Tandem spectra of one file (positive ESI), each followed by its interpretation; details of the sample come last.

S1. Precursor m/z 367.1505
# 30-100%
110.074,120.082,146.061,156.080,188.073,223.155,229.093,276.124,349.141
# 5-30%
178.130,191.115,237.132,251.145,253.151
C17H23N2O7+; most likely C17H22N2O7 as [M+H]+. No structure assigned. Estimated probability 0.83. It comes off at 2.0 min.
Peaks: 120.082: C8H10N+; 146.061: C9H8NO+; 188.073: C11H10NO2+; 276.124: C15H18NO4+ loss of C2H5NO3; 349.141: C17H21N2O6+ loss of H2O
Candidates for C17H22N2O7 [M+H]+, with the chance of each: N-(1-Deoxy-1-fructosyl)tryptophan, O=C(O)C(Cc1c[nH]c2ccccc12)NCC1(O)OC(CO)C(O)C1O, p=20%; O=C(O)C(Cc1c[nH]c2ccccc12)NCC(=O)C(O)C(O)C(O)CO, p=15%; not listed, p=65%

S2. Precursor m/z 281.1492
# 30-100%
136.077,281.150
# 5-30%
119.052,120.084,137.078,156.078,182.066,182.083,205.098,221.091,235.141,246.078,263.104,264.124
C14H21N2O4+; most likely C14H20N2O4 as [M+H]+. No structure assigned. Estimated probability 0.89. It comes off at 1.8 min.
Peaks: 136.077: C8H10NO+; 182.083: C9H12NO3+ loss of C5H9NO; 205.098: C11H13N2O2+ loss of C3H8O2; 264.124: C14H18NO4+ loss of NH3; 281.150: C14H21N2O4+ precursor
Candidates for C14H20N2O4 [M+H]+, with the chance of each: Tyrosyl-Valine, CC(C)C(NC(=O)C(N)Cc1ccc(O)cc1)C(=O)O, p=12%; CCCC(NC(=O)C(N)Cc1ccc(O)cc1)C(=O)O (in silico), p=3%; not listed, p=85%

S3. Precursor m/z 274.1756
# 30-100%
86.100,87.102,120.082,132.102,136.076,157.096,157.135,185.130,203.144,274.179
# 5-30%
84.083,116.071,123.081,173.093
Ion formula C12H24N3O4+; adduct and structure open. This scan alone may not settle the call. It comes off at 1.8 min.

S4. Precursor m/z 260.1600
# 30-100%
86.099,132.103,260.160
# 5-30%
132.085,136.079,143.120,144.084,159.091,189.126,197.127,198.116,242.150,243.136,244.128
C11H22N3O4+; most likely C11H21N3O4 as [M+H]+. No structure assigned. It comes off at 2.0 min.

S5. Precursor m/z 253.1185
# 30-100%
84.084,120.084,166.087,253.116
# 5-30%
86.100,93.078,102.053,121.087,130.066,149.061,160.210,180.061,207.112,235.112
By mass alone: 130.066 C9H8N+. Possible markers: 130.066 (indole methylene). No formula scored well. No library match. It comes off at 1.9 min.

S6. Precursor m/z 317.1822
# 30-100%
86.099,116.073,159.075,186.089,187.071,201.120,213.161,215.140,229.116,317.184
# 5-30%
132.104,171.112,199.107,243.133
Ion formula C13H25N4O5+; adduct and structure open. This scan alone may not settle the call. It comes off at 1.8 min.

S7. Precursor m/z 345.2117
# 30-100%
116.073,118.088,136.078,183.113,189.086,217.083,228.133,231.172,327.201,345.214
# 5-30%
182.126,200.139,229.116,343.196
Ion formula probably C15H29N4O5+. This scan alone may not settle the call. It comes off at 2.0 min.

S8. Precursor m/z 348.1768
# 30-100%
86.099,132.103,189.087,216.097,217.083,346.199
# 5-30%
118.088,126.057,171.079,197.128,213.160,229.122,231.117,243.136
No formula scored well. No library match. It comes off at 1.9 min.

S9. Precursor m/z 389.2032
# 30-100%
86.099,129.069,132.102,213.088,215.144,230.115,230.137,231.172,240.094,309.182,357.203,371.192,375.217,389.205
Ion formula probably C16H29N4O7+. It comes off at 2.0 min.

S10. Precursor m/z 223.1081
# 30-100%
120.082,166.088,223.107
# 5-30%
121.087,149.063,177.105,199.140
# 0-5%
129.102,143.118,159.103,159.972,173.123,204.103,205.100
Losses from the precursor: CH2O2 to 177.105. Tentative formulas, best first: C11H15N2O3+, score 0.69. The first would be C11H14N2O3 as [M+H]+. Assuming C11H15N2O3+: main product ions: 166.088 C9H12NO2+, 120.082 C8H10N+. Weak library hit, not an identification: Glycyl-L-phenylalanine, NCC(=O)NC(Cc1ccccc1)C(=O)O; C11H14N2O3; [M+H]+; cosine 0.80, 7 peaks. It comes off at 1.8 min.

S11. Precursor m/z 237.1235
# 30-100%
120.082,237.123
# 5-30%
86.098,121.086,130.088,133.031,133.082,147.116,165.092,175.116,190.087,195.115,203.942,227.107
C12H17N2O3+; most likely C12H16N2O3 as [M+H]+. No structure assigned. Estimated probability 0.83. It comes off at 1.7 min.
Peaks: 120.082: C8H10N+; 130.088: C6H12NO2+; 165.092: C10H13O2+ loss of C2H4N2O; 195.115: C10H15N2O2+ loss of C2H2O; 237.123: C12H17N2O3+ precursor

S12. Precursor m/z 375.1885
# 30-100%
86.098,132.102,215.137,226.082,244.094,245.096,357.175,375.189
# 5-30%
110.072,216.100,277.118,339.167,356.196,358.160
Ion formula probably C15H27N4O7+. Estimated probability 0.58. It comes off at 1.9 min.
Peaks: 86.098: C5H12N+; 110.072: C5H8N3+; 132.102: C6H14NO2+; 216.100: C8H14N3O4+; 244.094: C9H14N3O5+; 339.167: C15H23N4O5+ loss of 2 H2O; 375.189: C15H27N4O7+ precursor

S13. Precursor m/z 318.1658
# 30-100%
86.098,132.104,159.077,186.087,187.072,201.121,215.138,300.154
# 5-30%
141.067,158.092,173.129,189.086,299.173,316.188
Ion formula C13H24N3O6+; adduct and structure open. This scan alone may not settle the call. It comes off at 1.8 min.

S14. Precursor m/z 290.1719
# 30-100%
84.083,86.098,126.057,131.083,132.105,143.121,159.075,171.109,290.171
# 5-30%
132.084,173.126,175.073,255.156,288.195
By mass alone: 126.057 C6H8NO2+. No formula scored well. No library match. It comes off at 1.9 min.

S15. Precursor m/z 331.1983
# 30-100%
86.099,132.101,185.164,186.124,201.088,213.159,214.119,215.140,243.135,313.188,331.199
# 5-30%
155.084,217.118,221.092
Ion formula C14H27N4O5+; adduct and structure open. This scan alone may not settle the call. It comes off at 2.0 min.

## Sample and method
Source: Mus musculus
Instrument: maXis
Antibiotics: none
Treatment: high-fat diet
Time: 6 months
Method: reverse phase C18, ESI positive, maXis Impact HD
Genotype: wild type
Material: feces
Health: T1d, NASH driven HCC
Extract: ethanol-water (9:1)
Strain: C57Bl/6
Project: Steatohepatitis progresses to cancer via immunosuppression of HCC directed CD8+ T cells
